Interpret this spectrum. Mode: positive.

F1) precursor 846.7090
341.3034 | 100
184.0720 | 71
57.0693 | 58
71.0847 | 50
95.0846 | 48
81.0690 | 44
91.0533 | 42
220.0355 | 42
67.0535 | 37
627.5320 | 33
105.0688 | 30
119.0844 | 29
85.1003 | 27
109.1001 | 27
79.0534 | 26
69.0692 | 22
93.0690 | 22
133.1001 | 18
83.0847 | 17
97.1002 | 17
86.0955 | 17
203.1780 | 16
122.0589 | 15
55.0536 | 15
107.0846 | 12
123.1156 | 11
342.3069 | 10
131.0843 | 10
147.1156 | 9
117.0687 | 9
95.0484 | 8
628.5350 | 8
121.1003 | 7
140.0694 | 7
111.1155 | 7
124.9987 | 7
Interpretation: By mass alone: 147.1156 C11H15+, 140.0694 C7H10NO2+, 133.1001 C10H13+, 131.0843 C10H11+, 123.1156 C9H15+, 122.0589 C7H8NO+, 121.1003 C9H13+, 119.0844 C9H11+, 117.0687 C9H9+, 111.1155 C8H15+, 109.1001 C8H13+, 107.0846 C8H11+, 105.0688 C8H9+, 97.1002 C7H13+, 95.0846 C7H11+, 95.0484 C6H7O+, 93.0690 C7H9+, 91.0533 C7H7+, 86.0955 C5H12N+, 85.1003 C6H13+, 83.0847 C6H11+, 81.0690 C6H9+, 79.0534 C6H7+, 71.0847 C5H11+, 69.0692 C5H9+, 67.0535 C5H7+, 57.0693 C4H9+, 55.0536 C4H7+. It comes off at 14.6 min.

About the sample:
MS platform: Orbitrap Fusion Lumos
Study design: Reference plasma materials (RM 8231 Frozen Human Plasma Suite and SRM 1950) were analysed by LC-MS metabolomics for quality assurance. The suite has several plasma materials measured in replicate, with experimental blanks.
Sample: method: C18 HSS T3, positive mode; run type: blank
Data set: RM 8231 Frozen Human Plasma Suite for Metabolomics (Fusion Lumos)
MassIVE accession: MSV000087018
